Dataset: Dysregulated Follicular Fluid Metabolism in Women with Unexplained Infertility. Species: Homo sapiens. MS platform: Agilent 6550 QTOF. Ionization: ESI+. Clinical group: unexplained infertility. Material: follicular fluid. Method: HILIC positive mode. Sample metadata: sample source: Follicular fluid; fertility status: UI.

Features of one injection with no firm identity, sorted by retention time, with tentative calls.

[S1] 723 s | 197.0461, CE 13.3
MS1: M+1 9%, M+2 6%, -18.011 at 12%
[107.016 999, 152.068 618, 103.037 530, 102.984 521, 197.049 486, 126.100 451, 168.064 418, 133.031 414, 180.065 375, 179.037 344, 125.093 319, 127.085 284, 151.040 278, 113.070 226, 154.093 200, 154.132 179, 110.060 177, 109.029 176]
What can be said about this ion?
Precursor loses CH2O2 to 151.040, CH2O2 + H2O to 133.031.

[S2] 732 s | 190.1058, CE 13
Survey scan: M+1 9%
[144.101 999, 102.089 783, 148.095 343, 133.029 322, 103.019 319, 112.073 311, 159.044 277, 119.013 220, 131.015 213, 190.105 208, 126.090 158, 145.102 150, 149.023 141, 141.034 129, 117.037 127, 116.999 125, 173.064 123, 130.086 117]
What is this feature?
Composition C8H16NO4+; not identified further.

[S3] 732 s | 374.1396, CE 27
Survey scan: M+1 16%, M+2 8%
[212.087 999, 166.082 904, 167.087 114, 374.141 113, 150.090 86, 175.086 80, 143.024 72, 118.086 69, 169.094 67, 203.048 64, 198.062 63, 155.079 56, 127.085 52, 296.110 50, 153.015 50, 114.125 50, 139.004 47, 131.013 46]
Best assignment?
Tentative formulas, best first: C14H25NNaO9+, score 0.10. Precursor loses C6H10O5 to 212.087. Fragments with one fitting formula: 150.090 C9H12NO+, 127.085 C6H11N2O+.
